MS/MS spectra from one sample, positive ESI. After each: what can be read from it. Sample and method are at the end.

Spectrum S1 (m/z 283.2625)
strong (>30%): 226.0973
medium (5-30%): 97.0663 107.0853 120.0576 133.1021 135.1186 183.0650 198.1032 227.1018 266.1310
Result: Ion formula probably C18H35O2+. Much of the strong signal is not assigned to this ion. tR 7.8 min.

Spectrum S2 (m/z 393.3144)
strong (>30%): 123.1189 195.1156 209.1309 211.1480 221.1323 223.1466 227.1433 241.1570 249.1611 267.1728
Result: Ion formula probably C28H41O+. Another ion of the same compound would help confirm this. tR 7.6 min.

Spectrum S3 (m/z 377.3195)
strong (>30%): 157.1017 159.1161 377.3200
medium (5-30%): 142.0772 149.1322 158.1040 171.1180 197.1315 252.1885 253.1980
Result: Ion formula probably C28H41+. (p = 0.75). tR 8.1 min.
Fragment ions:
377.3200 C28H41+ (precursor)
171.1180 C13H15+
157.1017 C12H13+
149.1322 C11H17+
142.0772 C11H10+•

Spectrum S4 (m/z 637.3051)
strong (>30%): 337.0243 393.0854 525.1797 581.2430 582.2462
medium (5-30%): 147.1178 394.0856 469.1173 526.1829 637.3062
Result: Ion formula probably C33H51O8P2+. (p = 0.58). tR 7.6 min.
Structure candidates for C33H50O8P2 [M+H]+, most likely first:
CC(C)(C)c1ccc(OP2(=O)OCC3(CO2)COP(=O)(Oc2ccc(C(C)(C)C)cc2C(C)(C)C)OC3)c(C(C)(C)C)c1 47%
none of these 53%
Fragment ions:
637.3062 C33H51O8P2+ (precursor)
581.2430 C29H43O8P2+ (C4H8 lost)
525.1797 C25H35O8P2+
469.1173 C21H27O8P2+
393.0854 C15H23O8P2+
337.0243 C11H15O8P2+
147.1178 C11H15+

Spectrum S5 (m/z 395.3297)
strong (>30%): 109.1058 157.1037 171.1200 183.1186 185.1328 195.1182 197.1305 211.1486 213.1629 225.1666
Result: Ion formula C28H43O+; adduct and structure open. This scan alone may not settle the call. tR 7.9 min.

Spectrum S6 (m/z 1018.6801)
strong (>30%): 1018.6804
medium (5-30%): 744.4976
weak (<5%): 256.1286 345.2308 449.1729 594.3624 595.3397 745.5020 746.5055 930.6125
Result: Tentatively Surfactin C, CC(C)CCCCCCCCCC1CC(O)=NC(CCC(=O)O)C(O)=NC(CC(C)C)C(O)=NC(CC(C)C)C(O)=NC(C(C)C)C(O)=NC(CC(=O)O)C(O)=NC(CC(C)C)C(O)=NC(CC(C)C)C(=O)O1 or a related isomer (C53H93N7O13, [M+H-H2O]+). (p = 0.69). tR 7.6 min.
Structure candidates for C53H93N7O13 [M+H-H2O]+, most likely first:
Surfactin C, CC(C)CCCCCCCCCC1CC(O)=NC(CCC(=O)O)C(O)=NC(CC(C)C)C(O)=NC(CC(C)C)C(O)=NC(C(C)C)C(O)=NC(CC(=O)O)C(O)=NC(CC(C)C)C(O)=NC(CC(C)C)C(=O)O1 34%
none of these 66%
Fragment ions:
1018.6804 C53H92N7O12+ (precursor)
744.4976 C38H70N3O11+
595.3397 C34H47N2O7+

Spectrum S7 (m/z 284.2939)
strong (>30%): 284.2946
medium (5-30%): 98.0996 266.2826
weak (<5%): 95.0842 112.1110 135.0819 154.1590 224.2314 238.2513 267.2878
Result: Ion formula C18H38NO+; adduct and structure open. This scan alone may not settle the call. tR 8.5 min.

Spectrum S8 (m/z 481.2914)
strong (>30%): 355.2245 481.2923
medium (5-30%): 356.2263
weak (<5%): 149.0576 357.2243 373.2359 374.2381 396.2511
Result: Likely formula C28H42O5 ([M+Na]+, ion C28H42NaO5+). Likely class: Prenol lipids. (p = 0.84). tR 7.3 min.
Structure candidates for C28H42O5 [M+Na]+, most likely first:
Chaxine B, CC(C)C(C)C=CC(C)C1CCC2C(=CC(=O)OC3(C)CCC(O)CC3=O)C(=O)CCC21C 30%
CC(C)C(C)C=CC(C)C1CCC2C(=CC(=O)OC3CCC(C)(O)C(=O)C3)C(=O)CCC21C 5%
none of these 65%
Fragment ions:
481.2923 C28H42NaO5+ (precursor)
355.2245 C21H32NaO3+

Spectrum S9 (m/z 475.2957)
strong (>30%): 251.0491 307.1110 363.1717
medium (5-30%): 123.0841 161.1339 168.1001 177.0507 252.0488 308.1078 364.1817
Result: Likely formula C28H43O4P ([M+H]+, ion C28H44O4P+). Likely class: Organic phosphoric acids and derivatives. (p = 0.86). tR 7.2 min.
Structure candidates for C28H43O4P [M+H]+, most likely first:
bis(2,4-ditert-butylphenyl) hydrogen phosphate, CC(C)(C)c1ccc(OP(=O)(O)Oc2ccc(C(C)(C)C)cc2C(C)(C)C)c(C(C)(C)C)c1 30%
bis(2,6-ditert-butylphenyl) hydrogen phosphate, CC(C)(C)c1cccc(C(C)(C)C)c1OP(=O)(O)Oc1c(C(C)(C)C)cccc1C(C)(C)C 7%
CC(C)(C)CC(C)(C)c1ccc(OP(=O)(O)Oc2ccc(C(C)(C)CC(C)(C)C)cc2)cc1 4%
bis(3,5-ditert-butylphenyl) hydrogen phosphate, CC(C)(C)c1cc(OP(=O)(O)Oc2cc(C(C)(C)C)cc(C(C)(C)C)c2)cc(C(C)(C)C)c1 3%
none of these 56%
Fragment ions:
364.1817 C20H29O4P+•
363.1717 C20H28O4P+
307.1110 C16H20O4P+

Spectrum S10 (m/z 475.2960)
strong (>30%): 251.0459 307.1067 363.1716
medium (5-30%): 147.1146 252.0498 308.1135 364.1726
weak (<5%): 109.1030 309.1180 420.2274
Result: Tentatively bis(2,4-ditert-butylphenyl) hydrogen phosphate, CC(C)(C)c1ccc(OP(=O)(O)Oc2ccc(C(C)(C)C)cc2C(C)(C)C)c(C(C)(C)C)c1 (C28H43O4P, [M+H]+). Likely class: Organic phosphoric acids and derivatives. This scan alone may not settle the call. (p = 0.64). tR 7.1 min.
Structure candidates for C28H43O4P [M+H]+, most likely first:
bis(2,4-ditert-butylphenyl) hydrogen phosphate, CC(C)(C)c1ccc(OP(=O)(O)Oc2ccc(C(C)(C)C)cc2C(C)(C)C)c(C(C)(C)C)c1 64%
none of these 36%
Fragment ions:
363.1716 C20H28O4P+
251.0459 C12H12O4P+

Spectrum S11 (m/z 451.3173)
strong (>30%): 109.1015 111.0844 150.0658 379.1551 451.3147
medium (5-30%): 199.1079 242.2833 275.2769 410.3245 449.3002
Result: Fragments with one fitting formula: 109.1015 C8H13+. tR 7.5 min.

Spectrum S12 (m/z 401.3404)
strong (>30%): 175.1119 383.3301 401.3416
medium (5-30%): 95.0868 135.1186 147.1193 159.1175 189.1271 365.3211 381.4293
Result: Ion formula C27H45O2+; adduct and structure open. tR 8.2 min.

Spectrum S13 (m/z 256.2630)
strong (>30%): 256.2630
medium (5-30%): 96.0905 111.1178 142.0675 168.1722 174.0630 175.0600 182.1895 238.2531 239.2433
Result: Likely formula C16H33NO ([M+H]+, ion C16H34NO+). tR 7.9 min.

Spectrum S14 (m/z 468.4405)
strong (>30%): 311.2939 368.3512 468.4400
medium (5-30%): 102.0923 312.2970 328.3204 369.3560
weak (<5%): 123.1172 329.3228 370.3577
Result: Tentatively CCCCCCCCCCCCCCCCCC(=O)OCCN1C(C)(C)CC(O)CC1(C)C or a related isomer (C29H57NO3, [M+H]+). Likely class: Fatty Acyls. (p = 0.63). tR 7.3 min.
Structure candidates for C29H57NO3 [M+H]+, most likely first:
CCCCCCCCCCCCCCCCCC(=O)OCCN1C(C)(C)CC(O)CC1(C)C 63%
none of these 37%
Fragment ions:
468.4400 C29H58NO3+ (precursor)
368.3512 C23H46NO2+
328.3204 C20H42NO2+
311.2939 C20H39O2+
102.0923 C5H12NO+

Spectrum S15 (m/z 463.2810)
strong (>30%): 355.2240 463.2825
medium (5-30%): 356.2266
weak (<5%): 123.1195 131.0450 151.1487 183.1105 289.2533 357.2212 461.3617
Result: Likely formula C28H40O4 ([M+Na]+, ion C28H40NaO4+). (p = 0.73). tR 7.8 min.
Structure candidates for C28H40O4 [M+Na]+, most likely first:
Jiangxienone, CC(C)C(C)C=CC(C)C1CCC2C(=CC(=O)OC3(C)CCC=CC3=O)C(=O)CCC21C 48%
none of these 52%
Fragment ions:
463.2825 C28H40NaO4+ (precursor)
355.2240 C21H32NaO3+

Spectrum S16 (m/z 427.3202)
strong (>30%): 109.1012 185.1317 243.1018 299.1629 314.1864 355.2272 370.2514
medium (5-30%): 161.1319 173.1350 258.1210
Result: Ion formula probably C28H43O3+. tR 7.9 min.

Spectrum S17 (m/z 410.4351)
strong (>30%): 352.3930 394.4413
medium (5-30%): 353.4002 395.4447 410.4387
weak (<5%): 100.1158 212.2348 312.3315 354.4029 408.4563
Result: Ion formula probably C27H56NO+. tR 8.6 min.

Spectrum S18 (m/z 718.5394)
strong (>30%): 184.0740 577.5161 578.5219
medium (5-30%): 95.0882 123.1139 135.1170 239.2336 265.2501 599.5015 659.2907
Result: Ion formula C39H77NO8P+; adduct and structure open. This scan alone may not settle the call. tR 7.6 min.

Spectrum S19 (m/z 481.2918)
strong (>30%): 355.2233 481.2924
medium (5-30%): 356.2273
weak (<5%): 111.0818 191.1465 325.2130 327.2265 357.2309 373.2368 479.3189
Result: Likely formula C28H42O5 ([M+Na]+, ion C28H42NaO5+). (p = 0.79). tR 7.3 min.
Structure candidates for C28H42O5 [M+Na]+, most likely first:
Chaxine B, CC(C)C(C)C=CC(C)C1CCC2C(=CC(=O)OC3(C)CCC(O)CC3=O)C(=O)CCC21C 30%
CC(C)C(C)C=CC(C)C1CCC2C(=CC(=O)OC3CCC(C)(O)C(=O)C3)C(=O)CCC21C 3%
none of these 67%
Fragment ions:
481.2924 C28H42NaO5+ (precursor)
355.2233 C21H32NaO3+

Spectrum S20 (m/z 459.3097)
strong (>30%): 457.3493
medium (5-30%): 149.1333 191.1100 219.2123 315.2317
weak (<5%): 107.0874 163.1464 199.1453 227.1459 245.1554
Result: Ion formula C28H43O5+; adduct and structure open. This scan alone may not settle the call. Much of the strong signal is not assigned to this ion. tR 7.3 min.

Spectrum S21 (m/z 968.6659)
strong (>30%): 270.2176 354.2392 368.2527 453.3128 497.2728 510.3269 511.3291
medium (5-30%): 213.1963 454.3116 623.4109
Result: Not annotated. tR 7.1 min.

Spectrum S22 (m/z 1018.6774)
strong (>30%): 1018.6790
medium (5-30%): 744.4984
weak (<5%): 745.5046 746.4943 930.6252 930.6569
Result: Likely Surfactin C, CC(C)CCCCCCCCCC1CC(O)=NC(CCC(=O)O)C(O)=NC(CC(C)C)C(O)=NC(CC(C)C)C(O)=NC(C(C)C)C(O)=NC(CC(=O)O)C(O)=NC(CC(C)C)C(O)=NC(CC(C)C)C(=O)O1 or a close isomer (C53H93N7O13, [M+H-H2O]+). This scan alone may not settle the call. (p = 0.83). tR 7.6 min.
Structure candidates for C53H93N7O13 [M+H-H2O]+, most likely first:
Surfactin C, CC(C)CCCCCCCCCC1CC(O)=NC(CCC(=O)O)C(O)=NC(CC(C)C)C(O)=NC(CC(C)C)C(O)=NC(C(C)C)C(O)=NC(CC(=O)O)C(O)=NC(CC(C)C)C(O)=NC(CC(C)C)C(=O)O1 27%
none of these 73%
Fragment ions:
1018.6790 C53H92N7O12+ (precursor)
930.6569 C51H88N5O10+ (C2H4N2O2 lost)
930.6252 C49H84N7O10+ (C4H8O2 lost)
744.4984 C38H70N3O11+

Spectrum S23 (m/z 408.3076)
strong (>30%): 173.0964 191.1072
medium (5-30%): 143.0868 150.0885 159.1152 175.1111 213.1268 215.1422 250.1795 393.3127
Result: Ion formula probably C22H43NNaO4+. This scan alone may not settle the call. (p = 0.82). tR 7.7 min.
Fragment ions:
250.1795 C13H25NNaO2+
191.1072 C12H15O2+
175.1111 C12H15O+
173.0964 C12H13O+
150.0885 C7H13NNaO+

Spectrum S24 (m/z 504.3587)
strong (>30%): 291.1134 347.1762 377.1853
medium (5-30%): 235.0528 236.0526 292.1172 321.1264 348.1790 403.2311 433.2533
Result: Tentatively bis(2,4-ditert-butylphenyl) ethyl phosphite, CCOP(Oc1ccc(C(C)(C)C)cc1C(C)(C)C)Oc1ccc(C(C)(C)C)cc1C(C)(C)C (C30H47O3P, [M+NH4]+). This scan alone may not settle the call. (p = 0.58). tR 8.5 min.
Structure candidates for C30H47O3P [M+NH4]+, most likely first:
bis(2,4-ditert-butylphenyl) ethyl phosphite, CCOP(Oc1ccc(C(C)(C)C)cc1C(C)(C)C)Oc1ccc(C(C)(C)C)cc1C(C)(C)C 58%
none of these 42%
Fragment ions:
347.1762 C20H28O3P+
291.1134 C16H20O3P+
235.0528 C12H12O3P+

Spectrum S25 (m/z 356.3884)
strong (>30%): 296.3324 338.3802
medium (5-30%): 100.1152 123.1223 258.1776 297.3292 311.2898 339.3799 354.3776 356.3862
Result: Precursor loses H2O to 338.3802. Formula candidates: C23H50NO+ (24% of fragment height). Top candidate: [M+H]+ of C23H49NO. If C23H50NO+: main product ions: 338.3802 C23H48N+, 296.3324 C20H42N+. tR 7.1 min.

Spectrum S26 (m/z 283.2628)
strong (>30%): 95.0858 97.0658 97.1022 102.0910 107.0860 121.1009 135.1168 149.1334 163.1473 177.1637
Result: Probably FA 18:1, C18H34O2, as [M+H]+. (p = 0.78). tR 7.8 min.
Fragment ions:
149.1334 C11H17+
135.1168 C10H15+
121.1009 C9H13+
107.0860 C8H11+
97.1022 C7H13+
97.0658 C6H9O+
95.0858 C7H11+

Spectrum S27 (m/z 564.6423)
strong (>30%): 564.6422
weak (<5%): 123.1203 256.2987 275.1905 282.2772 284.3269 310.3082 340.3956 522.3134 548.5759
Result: Ion formula probably C39H82N+. tR 8.6 min.

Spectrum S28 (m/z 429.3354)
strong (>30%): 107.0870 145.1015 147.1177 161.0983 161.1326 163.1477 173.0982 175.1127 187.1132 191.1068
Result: Likely formula C28H44O3 ([M+H]+, ion C28H45O3+). Likely class: Steroids and steroid derivatives. (p = 0.76). tR 8.1 min.
Structure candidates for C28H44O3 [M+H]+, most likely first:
Ergosterol peroxide, CC(C)C(C)C=CC(C)C1CCC2C1(C)CCC1C23C=CC2(CC(O)CCC12C)OO3 30%
CC(C)CC=CC(C)C1CCC2C1(C)CCC1C23C=CC2(CC(C)(O)CCC12C)OO3 9%
CC(C)C(C)C=CC(C)C1CCC2(C)C1CCC1C3(C)CCC(O)CC34C=CC12OO4 4%
none of these 57%
Fragment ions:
191.1068 C12H15O2+
187.1132 C13H15O+
175.1127 C12H15O+
163.1477 C12H19+
161.1326 C12H17+
147.1177 C11H15+
145.1015 C11H13+

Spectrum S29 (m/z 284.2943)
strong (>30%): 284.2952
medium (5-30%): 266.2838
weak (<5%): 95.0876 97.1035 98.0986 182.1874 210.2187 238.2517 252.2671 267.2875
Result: Ion formula probably C18H38NO+. This scan alone may not settle the call. (p = 0.84). tR 8.5 min.
Fragment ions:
284.2952 C18H38NO+ (precursor)
266.2838 C18H36N+ (H2O lost)

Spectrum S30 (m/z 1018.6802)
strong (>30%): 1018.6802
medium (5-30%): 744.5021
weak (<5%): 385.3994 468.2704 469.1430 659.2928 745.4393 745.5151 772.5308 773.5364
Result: Tentatively Surfactin C, CC(C)CCCCCCCCCC1CC(O)=NC(CCC(=O)O)C(O)=NC(CC(C)C)C(O)=NC(CC(C)C)C(O)=NC(C(C)C)C(O)=NC(CC(=O)O)C(O)=NC(CC(C)C)C(O)=NC(CC(C)C)C(=O)O1 or a related isomer (C53H93N7O13, [M+H-H2O]+). (p = 0.55). tR 7.5 min.
Fragment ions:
1018.6802 C53H92N7O12+ (precursor)
659.2928 C34H45NO12+•

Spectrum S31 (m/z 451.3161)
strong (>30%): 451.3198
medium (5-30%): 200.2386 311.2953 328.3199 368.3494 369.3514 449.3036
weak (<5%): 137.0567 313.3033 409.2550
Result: Ion formula probably C28H44NaO3+. Another ion of the same compound would help confirm this. tR 7.8 min.

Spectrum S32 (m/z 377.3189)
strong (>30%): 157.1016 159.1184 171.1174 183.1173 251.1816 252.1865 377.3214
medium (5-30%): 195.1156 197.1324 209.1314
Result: Ion formula probably C28H41+. (p = 0.75). tR 7.1 min.
Fragment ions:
377.3214 C28H41+ (precursor)
252.1865 C19H24+•
197.1324 C15H17+
183.1173 C14H15+
171.1174 C13H15+
157.1016 C12H13+

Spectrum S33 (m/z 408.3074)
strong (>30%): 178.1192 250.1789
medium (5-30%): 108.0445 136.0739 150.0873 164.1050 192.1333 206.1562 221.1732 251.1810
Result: Ion formula probably C22H43NNaO4+. This scan alone may not settle the call. tR 7.7 min.

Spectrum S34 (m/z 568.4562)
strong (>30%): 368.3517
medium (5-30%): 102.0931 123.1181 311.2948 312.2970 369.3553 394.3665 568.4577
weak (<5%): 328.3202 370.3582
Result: Likely formula C33H61NO6 ([M+H]+, ion C33H62NO6+). (p = 0.85). tR 7.3 min.
Structure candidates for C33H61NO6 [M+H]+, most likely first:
CCCCCCCCCCCCCCCCCC(=O)OCCN1C(C)(C)CC(OC(=O)CCC(=O)O)CC1(C)C (in silico) 21%
none of these 79%
Fragment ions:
568.4577 C33H62NO6+ (precursor)
394.3665 C25H48NO2+
368.3517 C23H46NO2+
311.2948 C20H39O2+

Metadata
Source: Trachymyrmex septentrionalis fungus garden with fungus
Instrument: maXis
This injection: method: C18 reverse phase, ESI positive, maXis Q-TOF; material: fungus garden; strain: JKS1884; extract: dichloromethane-methanol 2:1
Study: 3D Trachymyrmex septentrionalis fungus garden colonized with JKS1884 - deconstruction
